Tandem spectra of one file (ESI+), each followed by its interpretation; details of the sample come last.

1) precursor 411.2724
55.055|1 C4H7+
59.050|2 C3H7O+
71.049|2 C4H7O+
81.034|1 C5H5O+
81.070|1 C6H9+
83.086|1 C6H11+
85.065|2 C5H9O+
93.070|2 C7H9+
95.049|1 C6H7O+
99.044|3 C5H7O2+
105.070|2 C8H9+
107.085|3 C8H11+
109.065|1 C7H9O+
109.101|2 C8H13+
119.086|2 C9H11+
125.096|4 C8H13O+
133.102|1 C10H13+
135.081|1 C9H11O+
139.076|2 C8H11O2+
143.107|1 C8H15O2+
153.091|1 C9H13O2+
183.138|1 C11H19O2+
193.893|1
275.200|1 C18H27O2+
298.173|1
351.250|11 C19H36NaO4+ loss of C2H4O2
393.262|1 C21H38NaO5+ loss of H2O
411.272|100 precursor
Result: C21H40NaO6+; most likely C21H40O6 as [M+Na]+. No structure assigned. This scan alone may not settle the call. It comes off at 3.6 min.

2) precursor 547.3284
55.055|12 C4H7+
58.059|5
68.926|7
69.045|6 C3H5N2+
71.049|6 C4H7O+
81.070|9 C6H9+
83.086|21 C6H11+
106.972|8
116.071|11 C5H10NO2+
123.081|7 C8H11O+
125.096|10 C8H13O+
126.092|13 C7H12NO+
153.091|7 C9H13O2+
180.102|65 C10H14NO2+
225.139|7 C15H17N2+
272.152|25 C16H20N2O2+•
273.156|9
297.160|40 C18H21N2O2+
298.168|100 C18H22N2O2+•
299.171|19
416.357|8
422.244|29 C25H32N3O3+
423.249|9
523.861|7
547.327|31 precursor
Result: Tentative composition C32H43N4O4+. This scan alone may not settle the call. It comes off at 3.6 min.

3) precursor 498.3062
59.050|15 C3H7O+
71.049|24 C4H7O+
99.044|100 C5H7O2+
113.060|11 C6H9O2+
121.101|10 C9H13+
133.102|13 C10H13+
139.076|29 C8H11O2+
157.101|12 C12H13+
159.117|13 C12H15+
173.096|13 C12H13O+
177.091|10 C11H13O2+
185.133|11 C14H17+
197.133|10 C15H17+
225.128|10 C16H17O+
227.143|12 C16H19O+
233.154|10 C15H21O2+
253.159|11 C18H21O+
271.169|11 C18H23O2+
349.180|11
367.191|14 C23H27O4+
367.227|10 C24H31O3+
409.237|24 C26H33O4+ loss of H11NO4
427.248|31 C26H35O5+ loss of H9NO3
445.258|16 C26H37O6+ loss of 2 H2O + NH3
463.269|68 C26H39O7+ loss of H2O + NH3
464.273|22
481.280|72 C26H41O8+ loss of NH3
482.284|25
Result: C26H44NO8+; most likely C26H40O8 as [M+NH4]+. No structure assigned. It comes off at 3.6 min.

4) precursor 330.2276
71.049|7 C4H7O+
81.070|4
95.086|9 C7H11+
100.076|14
101.060|5 C5H9O2+
109.101|4 C8H13+
121.101|6 C9H13+
123.081|5 C8H11O+
125.060|10 C7H9O2+
127.112|11 C8H15O+
135.117|4 C10H15+
144.139|36
149.060|17 C9H9O2+
155.107|6 C9H15O2+
163.112|6 C11H15O+
169.086|11 C9H13O3+
181.123|8 C11H17O2+
191.107|10
197.118|7 C11H17O3+
209.118|100
210.121|13
232.112|7
259.169|4 C17H23O2+ loss of H9NO3
277.180|12 C17H25O3+ loss of 2 H2O + NH3
295.191|62 C17H27O4+ loss of H2O + NH3
295.226|5
296.194|12
313.165|6
Result: Composition C17H32NO5+; not identified further. It comes off at 3.6 min.

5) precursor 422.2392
55.055|9 C4H7+
69.070|21 C5H9+
83.086|48 C6H11+
97.065|10 C6H9O+
97.101|24 C7H13+
111.081|35 C7H11O+
125.060|20 C7H9O2+
125.096|38 C8H13O+
139.076|10 C8H11O2+
143.071|57 C7H11O3+
153.091|10 C9H13O2+
157.086|26 C8H13O3+
171.102|10 C9H15O3+
175.097|36 C8H15O4+
189.112|37 C9H17O4+
199.097|27 C10H15O4+
213.113|100 C11H17O4+
214.116|11
217.107|86 C10H17O5+
218.111|9
227.128|98 C12H19O4+
228.132|11
231.123|48 C11H19O5+
245.139|96 C12H21O5+
246.142|9
369.191|11 C19H29O7+ loss of 2 H2O + NH3
387.201|67 C19H31O8+ loss of H2O + NH3
388.206|17
Result: Tentative composition C19H36NO9+. It comes off at 3.6 min.

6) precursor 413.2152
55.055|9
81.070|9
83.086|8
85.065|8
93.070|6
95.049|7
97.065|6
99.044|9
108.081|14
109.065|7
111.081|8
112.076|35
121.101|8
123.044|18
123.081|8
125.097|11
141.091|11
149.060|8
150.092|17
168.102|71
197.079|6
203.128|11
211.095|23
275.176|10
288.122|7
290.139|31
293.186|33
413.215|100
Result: Tentative composition C19H34NaO8+. This scan alone may not settle the call. It comes off at 3.7 min.

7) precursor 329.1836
55.055|3 C4H7+
67.055|3 C5H7+
71.049|4 C4H7O+
81.070|7 C6H9+
83.086|3 C6H11+
95.086|5 C7H11+
97.065|4 C6H9O+
100.076|18 C5H10NO+
101.060|3 C5H9O2+
107.086|5 C8H11+
109.101|6 C8H13+
121.101|4 C9H13+
123.081|5 C8H11O+
125.060|4 C7H9O2+
125.096|4 C8H13O+
133.101|4 C10H13+
137.096|3 C9H13O+
144.138|6 C8H18NO+
148.074|8 C7H11NNaO+
155.107|3 C9H15O2+
158.154|38 C9H20NO+
184.133|4 C10H18NO2+
209.118|25 C12H17O3+
277.180|5 C17H25O3+ loss of HN2Na
295.191|18
295.227|6
312.253|4
329.184|100 precursor
Result: Tentative composition C17H26N2NaO3+. This ion alone may not settle the call. It comes off at 3.7 min.

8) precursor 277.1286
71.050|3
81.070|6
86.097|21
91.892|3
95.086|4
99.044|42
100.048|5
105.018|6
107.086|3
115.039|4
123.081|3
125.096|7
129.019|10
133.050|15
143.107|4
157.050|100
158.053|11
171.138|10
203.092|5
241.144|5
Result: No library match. Formula: undetermined. Low-mass fragments fit 171.138 C10H19O2+, 133.050 C5H9O4+, 129.019 C5H5O4+, 125.096 C8H13O+, 105.018 C3H5O4+, 99.044 C5H7O2+, 86.097 C5H12N+, 81.070 C6H9+. Often a marker: 86.097 (leucine or isoleucine immonium); isomers are possible. It comes off at 3.7 min.

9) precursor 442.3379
57.034|6 C3H5O+
59.050|100 C3H7O+
60.053|4
115.076|4
117.091|38 C6H13O2+
175.133|14 C9H19O3+
233.175|4
Result: Likely PPG (7), CC(O)COC(C)COC(C)COC(C)COC(C)COC(C)COC(C)CO (C21H44O8, [M+NH4]+). It comes off at 3.7 min.
Chance of each structure for C21H44O8 [M+NH4]+: PPG (7), CC(O)COC(C)COC(C)COC(C)COC(C)COC(C)COC(C)CO 0.86 | CC(O)COCC(C)OCC(C)OCC(C)OCC(C)OCC(C)OCC(C)O 0.03 | none of these 0.11

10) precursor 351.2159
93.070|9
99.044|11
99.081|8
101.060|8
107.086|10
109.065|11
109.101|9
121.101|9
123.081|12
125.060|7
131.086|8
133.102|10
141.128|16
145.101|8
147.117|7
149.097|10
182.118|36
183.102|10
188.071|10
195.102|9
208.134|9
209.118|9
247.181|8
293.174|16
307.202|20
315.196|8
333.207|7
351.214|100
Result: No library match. Formula: undetermined. Precursor loses H2O to 333.207, 2 H2O to 315.196. Low-mass fragments fit 149.097 C10H13O+, 147.117 C11H15+, 145.101 C11H13+, 141.128 C9H17O+, 133.102 C10H13+, 131.086 C10H11+, 125.060 C7H9O2+, 123.081 C8H11O+, 121.101 C9H13+, 109.101 C8H13+, 109.065 C7H9O+, 107.086 C8H11+, 101.060 C5H9O2+, 99.081 C6H11O+, 99.044 C5H7O2+, 93.070 C7H9+. It comes off at 3.7 min.

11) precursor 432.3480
81.070|14 C6H9+
83.086|14 C6H11+
93.070|15 C7H9+
97.101|20 C7H13+
99.044|23 C5H7O2+
107.086|35 C8H11+
125.096|48 C8H13O+
135.081|23 C9H11O+
145.101|15 C11H13+
153.091|21 C9H13O2+
170.118|100 C9H16NO2+
189.112|23
227.128|57
245.139|19
309.258|29
310.261|22
337.253|30 C24H33O+ loss of C3H13NO2
338.256|13
355.264|36 C24H35O2+ loss of C3H11NO
356.267|24
372.289|25 C24H38NO2+ loss of C3H8O
373.295|15
390.301|73 C24H40NO3+ loss of C3H6
391.304|57
399.201|16
414.249|19
414.337|43 C27H44NO2+ loss of H2O
415.340|14
Result: C27H46NO3+; most likely C27H45NO3 as [M+H]+. No structure assigned. Class: Steroids and steroid derivatives. It comes off at 3.7 min.
Chance of each structure for C27H45NO3 [M+H]+: CC(C)NC(=O)CCC(C)C1CCC2C3CCC4CC(O)CCC4(C)C3CC(=O)C12C 0.17 | none of these 0.83

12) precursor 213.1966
55.055|8 C4H7+
57.070|5 C4H9+
61.040|17
67.055|5 C5H7+
69.070|9 C5H9+
71.050|5 C4H7O+
71.086|5 C5H11+
73.040|100 C2H5N2O+
81.070|9 C6H9+
83.086|15 C6H11+
88.076|8 C4H10NO+
93.070|5 C7H9+
95.086|15 C7H11+
97.065|10 C6H9O+
97.101|22 C7H13+
99.044|5
109.101|8 C8H13+
111.117|5 C8H15+
119.086|7
121.101|7 C9H13+ loss of C3H12N2O
123.081|9
133.101|5
137.097|7
161.132|7
170.190|8 C11H24N+ loss of HNCO
177.128|5
195.138|7
213.197|96 precursor
Result: C12H25N2O+; most likely C12H24N2O as [M+H]+. No structure assigned. It comes off at 3.7 min.

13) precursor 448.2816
55.055|6 C4H7+
71.050|5 C4H7O+
81.034|5 C5H5O+
81.070|7 C6H9+
83.086|8 C6H11+
95.086|5 C7H11+
99.044|8 C5H7O2+
109.065|5 C7H9O+
109.101|6 C8H13+
111.081|5 C7H11O+
125.097|9 C8H13O+
126.092|9 C7H12NO+
135.081|6 C9H11O+
137.097|5 C9H13O+
138.092|9 C8H12NO+
162.091|5 C10H12NO+
166.087|8 C9H12NO2+
168.102|17 C9H14NO2+
180.102|100 C10H14NO2+
181.106|9
245.165|7 C15H21N2O+
255.211|9 C19H27+
273.222|10 C19H29O+
287.175|5 C17H23N2O2+
305.186|22 C17H25N2O3+
430.271|11 C24H36N3O4+ loss of H2O
430.332|28
431.337|8
Result: Tentative composition C24H38N3O5+. It comes off at 3.7 min.

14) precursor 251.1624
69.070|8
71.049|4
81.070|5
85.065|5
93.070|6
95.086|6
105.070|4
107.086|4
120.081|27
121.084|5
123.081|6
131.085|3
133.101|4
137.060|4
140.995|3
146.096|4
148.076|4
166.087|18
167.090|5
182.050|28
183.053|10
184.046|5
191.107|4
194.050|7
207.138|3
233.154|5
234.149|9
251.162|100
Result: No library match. Formula: undetermined. Low-mass fragments fit 133.101 C10H13+, 131.085 C10H11+, 107.086 C8H11+, 95.086 C7H11+, 93.070 C7H9+, 85.065 C5H9O+, 81.070 C6H9+, 71.049 C4H7O+, 69.070 C5H9+. It comes off at 3.7 min.

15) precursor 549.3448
227.154|3
285.160|3
299.176|45 C18H23N2O2+
300.183|100 C18H24N2O2+•
301.187|21
424.260|6 C25H34N3O3+
425.267|8
426.274|4
549.345|11 precursor
Result: C32H45N4O4+; most likely C32H44N4O4 as [M+H]+. No structure assigned. This scan alone may not settle the call. It comes off at 3.8 min.

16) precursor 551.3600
55.055|7 C4H7+
83.086|10 C6H11+
122.097|4 C8H12N+
126.092|10 C7H12NO+
136.113|9 C9H14N+
166.087|5 C9H12NO2+
168.103|5 C9H14NO2+
180.102|10 C10H14NO2+
188.180|4
217.107|4
256.815|4
260.890|4
278.992|3
281.214|3
299.176|6 C18H23N2O2+
300.183|17 C18H24N2O2+•
301.191|100 C18H25N2O2+
302.194|24
303.172|4
303.197|4
350.848|4
405.979|3
426.275|74 C25H36N3O3+
426.303|5 C27H40NO3+
427.278|22
428.285|3
465.288|4
551.360|28 precursor
Result: Tentative composition C32H47N4O4+. It comes off at 3.8 min.

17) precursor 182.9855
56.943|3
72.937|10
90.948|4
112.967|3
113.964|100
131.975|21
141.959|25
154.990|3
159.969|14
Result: Likely inorganic or metal-containing ion. It comes off at 3.8 min.

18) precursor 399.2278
55.055|7 C4H7+
69.070|8 C5H9+
91.892|8
99.044|14 C5H7O2+
101.060|7 C5H9O2+
107.049|38 C7H7O+
108.081|22 C7H10N+
109.065|12 C7H9O+
111.044|7 C6H7O2+
111.081|9 C7H11O+
119.086|7 C9H11+
121.101|8 C9H13+
125.060|7 C7H9O2+
125.097|6 C8H13O+
126.092|6 C7H12NO+
129.055|6 C6H9O3+
145.101|7 C11H13+
149.060|11 C9H9O2+
150.092|13 C9H12NO+
167.106|7 C10H15O2+
168.102|100 C9H14NO2+
169.106|9
180.102|13 C10H14NO2+
183.102|6 C10H15O3+
274.143|17 C16H20NO3+
275.175|12 C16H23N2O2+
293.186|33 C16H25N2O3+
365.195|7
Result: C23H31N2O4+; most likely C23H30N2O4 as [M+H]+. No structure assigned. This scan alone may not settle the call. It comes off at 3.8 min.

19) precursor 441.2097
59.050|11 C3H7O+
83.086|4 C6H11+
85.065|4 C5H9O+
90.977|7
91.890|4
93.070|3 C7H9+
95.049|3 C6H7O+
97.065|3 C6H9O+
97.101|5 C7H13+
99.044|4 C5H7O2+
107.086|3 C8H11+
109.101|3 C8H13+
111.081|5 C7H11O+
115.076|5 C6H11O2+
117.091|3 C6H13O2+
125.096|6 C8H13O+
131.086|3 C10H11+
153.091|3 C9H13O2+
175.097|3 C8H15O4+
180.102|3
189.112|4 C9H17O4+
197.079|14 C8H14NaO4+
211.094|11 C9H16NaO4+
231.123|5 C11H19O5+
253.105|9 C11H18NaO5+
267.120|12 C12H20NaO5+
375.839|3
441.210|100 precursor
Result: Tentative composition C20H34NaO9+. It comes off at 3.8 min.

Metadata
Organism: Homo sapiens
Instrument: Q Exactive
Study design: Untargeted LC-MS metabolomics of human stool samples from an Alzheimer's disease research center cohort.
Material: stool
Study: U19 Stanford ADRC Samples
